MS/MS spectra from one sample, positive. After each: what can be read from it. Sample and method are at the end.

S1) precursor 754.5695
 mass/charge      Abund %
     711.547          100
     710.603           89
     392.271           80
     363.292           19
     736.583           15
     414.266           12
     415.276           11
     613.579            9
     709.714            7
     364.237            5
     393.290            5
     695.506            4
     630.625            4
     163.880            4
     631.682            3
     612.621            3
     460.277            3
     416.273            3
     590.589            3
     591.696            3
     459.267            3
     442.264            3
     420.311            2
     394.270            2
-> Best ion formula, uncertain: C43H81NO7P+. This scan alone may not settle the call. Some main peaks are unassigned, so the spectrum may be mixed. RT 60.8 min.

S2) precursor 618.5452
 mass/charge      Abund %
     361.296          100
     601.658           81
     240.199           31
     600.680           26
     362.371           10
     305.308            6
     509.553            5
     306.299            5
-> The ion is C39H72NO4+. Another ion of the same compound would help confirm this. RT 61.2 min.

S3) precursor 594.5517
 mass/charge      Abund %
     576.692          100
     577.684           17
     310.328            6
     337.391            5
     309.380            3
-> Likely inorganic or metal-containing ion. Estimated probability 0.65. RT 61.7 min.

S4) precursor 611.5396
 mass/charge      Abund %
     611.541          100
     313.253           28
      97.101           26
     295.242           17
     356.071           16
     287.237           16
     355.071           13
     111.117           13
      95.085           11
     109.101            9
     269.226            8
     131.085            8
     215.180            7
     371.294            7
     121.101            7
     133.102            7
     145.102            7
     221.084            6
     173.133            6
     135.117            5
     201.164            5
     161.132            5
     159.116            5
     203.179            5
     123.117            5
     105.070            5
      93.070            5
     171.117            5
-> By mass alone: 173.133 C13H17+, 171.117 C13H15+, 161.132 C12H17+, 159.116 C12H15+, 145.102 C11H13+, 135.117 C10H15+, 133.102 C10H13+, 131.085 C10H11+, 123.117 C9H15+, 121.101 C9H13+, 111.117 C8H15+, 109.101 C8H13+, 105.070 C8H9+, 97.101 C7H13+, 95.085 C7H11+, 93.070 C7H9+. RT 61.9 min.

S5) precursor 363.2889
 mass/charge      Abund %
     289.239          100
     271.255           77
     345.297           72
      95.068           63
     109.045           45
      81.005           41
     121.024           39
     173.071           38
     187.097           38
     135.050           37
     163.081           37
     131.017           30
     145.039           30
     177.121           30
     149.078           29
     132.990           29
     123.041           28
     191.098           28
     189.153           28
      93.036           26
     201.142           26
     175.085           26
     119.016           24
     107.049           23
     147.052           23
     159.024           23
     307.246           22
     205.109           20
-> The ion is C23H39O3+. This scan alone may not settle the call. RT 62.2 min.

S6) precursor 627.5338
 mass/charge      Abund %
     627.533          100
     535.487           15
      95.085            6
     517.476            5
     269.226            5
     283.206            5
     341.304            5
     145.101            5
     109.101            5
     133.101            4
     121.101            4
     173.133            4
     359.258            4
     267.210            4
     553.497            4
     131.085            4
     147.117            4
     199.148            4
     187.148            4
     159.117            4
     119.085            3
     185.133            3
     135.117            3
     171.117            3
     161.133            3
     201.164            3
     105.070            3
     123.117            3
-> Best ion formula, uncertain: C41H71O4+. Estimated probability 0.70. RT 62.3 min.
Peak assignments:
95.085 C7H11+
105.070 C8H9+
109.101 C8H13+
119.085 C9H11+
121.101 C9H13+
123.117 C9H15+
131.085 C10H11+
133.101 C10H13+
135.117 C10H15+
145.101 C11H13+
147.117 C11H15+
159.117 C12H15+
161.133 C12H17+
171.117 C13H15+
173.133 C13H17+
185.133 C14H17+
187.148 C14H19+
199.148 C15H19+
201.164 C15H21+
267.210 C20H27+
269.226 C20H29+
283.206 C20H27O+
341.304 C21H41O3+
359.258 C23H35O3+
517.476 C38H61+
535.487 C38H63O+
553.497 C38H65O2+
627.533 precursor

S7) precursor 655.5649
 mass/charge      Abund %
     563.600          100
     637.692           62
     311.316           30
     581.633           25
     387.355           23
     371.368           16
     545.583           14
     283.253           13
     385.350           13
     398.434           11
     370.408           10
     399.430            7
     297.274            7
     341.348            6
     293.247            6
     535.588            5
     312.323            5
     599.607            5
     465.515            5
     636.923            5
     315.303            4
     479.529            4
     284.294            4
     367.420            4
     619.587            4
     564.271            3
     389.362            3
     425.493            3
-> Best ion formula, uncertain: C43H75O4+. This scan alone may not settle the call. Some main peaks are unassigned, so the spectrum may be mixed. RT 63.7 min.

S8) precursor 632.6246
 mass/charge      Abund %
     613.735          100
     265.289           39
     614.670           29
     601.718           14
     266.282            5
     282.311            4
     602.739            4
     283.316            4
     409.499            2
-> Best ion formula, uncertain: C42H80NO2+. The selected precursor is its M+2 isotope peak. RT 63.7 min.

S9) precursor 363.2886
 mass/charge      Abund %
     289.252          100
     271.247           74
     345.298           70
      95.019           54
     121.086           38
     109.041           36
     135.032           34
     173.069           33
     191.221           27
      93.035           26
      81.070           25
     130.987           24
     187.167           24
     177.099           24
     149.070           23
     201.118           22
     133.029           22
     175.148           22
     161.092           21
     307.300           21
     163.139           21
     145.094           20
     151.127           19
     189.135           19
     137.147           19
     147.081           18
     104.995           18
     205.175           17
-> Best ion formula, uncertain: C23H39O3+. RT 64.4 min.

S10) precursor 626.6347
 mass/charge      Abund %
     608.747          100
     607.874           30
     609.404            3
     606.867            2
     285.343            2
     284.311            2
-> Likely inorganic or metal-containing ion. Estimated probability 0.65. RT 64.6 min.

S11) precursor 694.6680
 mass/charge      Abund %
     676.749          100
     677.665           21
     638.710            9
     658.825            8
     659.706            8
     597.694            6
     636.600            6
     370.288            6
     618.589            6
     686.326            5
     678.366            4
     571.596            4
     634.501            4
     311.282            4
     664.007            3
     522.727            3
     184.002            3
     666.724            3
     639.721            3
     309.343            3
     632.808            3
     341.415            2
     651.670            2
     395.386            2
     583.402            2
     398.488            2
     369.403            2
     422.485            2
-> Likely inorganic or metal-containing ion. Estimated probability 0.65. RT 66.2 min.

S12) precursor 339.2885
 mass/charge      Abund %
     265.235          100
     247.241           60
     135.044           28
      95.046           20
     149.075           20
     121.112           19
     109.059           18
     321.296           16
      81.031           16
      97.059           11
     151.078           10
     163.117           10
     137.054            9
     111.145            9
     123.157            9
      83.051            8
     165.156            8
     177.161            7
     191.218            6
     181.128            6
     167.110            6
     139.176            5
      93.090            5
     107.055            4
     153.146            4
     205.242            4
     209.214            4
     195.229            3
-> Best ion formula, uncertain: C21H39O3+. RT 66.8 min.

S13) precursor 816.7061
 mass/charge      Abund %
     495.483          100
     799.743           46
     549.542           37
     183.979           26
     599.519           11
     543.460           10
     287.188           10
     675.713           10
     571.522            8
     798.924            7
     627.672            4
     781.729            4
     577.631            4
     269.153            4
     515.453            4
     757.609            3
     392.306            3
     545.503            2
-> Best ion formula, uncertain: C51H94NO6+. This scan alone may not settle the call. RT 68.6 min.

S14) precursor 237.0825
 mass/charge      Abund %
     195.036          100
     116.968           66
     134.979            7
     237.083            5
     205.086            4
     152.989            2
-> Reads as calcium adduct ion (CaC8H21O3S+). Estimated probability 0.93. RT 69.4 min.

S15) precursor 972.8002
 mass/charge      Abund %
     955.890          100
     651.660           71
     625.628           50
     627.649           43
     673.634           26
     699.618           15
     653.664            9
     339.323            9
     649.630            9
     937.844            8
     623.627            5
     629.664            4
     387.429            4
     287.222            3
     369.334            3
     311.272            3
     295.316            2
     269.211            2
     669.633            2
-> Best ion formula, uncertain: C63H106NO6+. RT 69.7 min.

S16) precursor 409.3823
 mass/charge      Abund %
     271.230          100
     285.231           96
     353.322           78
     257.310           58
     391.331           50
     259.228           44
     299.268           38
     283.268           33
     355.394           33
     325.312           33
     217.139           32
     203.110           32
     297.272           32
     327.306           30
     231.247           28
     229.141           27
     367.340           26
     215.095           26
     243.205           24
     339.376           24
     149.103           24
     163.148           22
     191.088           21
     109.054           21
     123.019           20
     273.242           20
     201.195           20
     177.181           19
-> The ion is C30H49+. This scan alone may not settle the call. Some main peaks are unassigned, so the spectrum may be mixed. RT 70.1 min.

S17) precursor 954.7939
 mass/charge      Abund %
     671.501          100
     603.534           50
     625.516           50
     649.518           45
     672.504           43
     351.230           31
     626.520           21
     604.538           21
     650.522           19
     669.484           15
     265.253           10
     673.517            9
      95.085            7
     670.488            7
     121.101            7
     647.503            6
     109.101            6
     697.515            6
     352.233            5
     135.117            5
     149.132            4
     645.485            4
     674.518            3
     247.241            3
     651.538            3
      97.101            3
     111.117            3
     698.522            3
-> By mass alone: 121.101 C9H13+, 109.101 C8H13+, 95.085 C7H11+. RT 70.3 min.

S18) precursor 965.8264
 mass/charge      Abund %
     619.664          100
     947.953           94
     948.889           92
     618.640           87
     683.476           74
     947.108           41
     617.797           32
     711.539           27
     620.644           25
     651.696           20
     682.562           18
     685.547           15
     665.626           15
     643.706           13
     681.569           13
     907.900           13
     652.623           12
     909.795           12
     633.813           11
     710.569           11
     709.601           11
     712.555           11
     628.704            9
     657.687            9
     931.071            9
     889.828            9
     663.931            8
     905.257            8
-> Best ion formula, uncertain: C61H109N2O6+. Another ion of the same compound would help confirm this. RT 70.5 min.

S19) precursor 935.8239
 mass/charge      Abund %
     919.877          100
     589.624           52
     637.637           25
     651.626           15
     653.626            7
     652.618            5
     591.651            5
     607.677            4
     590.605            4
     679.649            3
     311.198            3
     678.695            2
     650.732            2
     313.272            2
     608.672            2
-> Best ion formula, uncertain: C61H108NO5+. The selected precursor is its M+1 isotope peak. RT 71.6 min.

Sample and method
Organism or sample type: Homo sapiens
Acquired on: LTQ Orbitrap Velos
Method: lipidomics, positive mode
Material: Calu-3 2B4 cells
Time: 24 hours
Treatment: icMERS-CoV infection
Dataset: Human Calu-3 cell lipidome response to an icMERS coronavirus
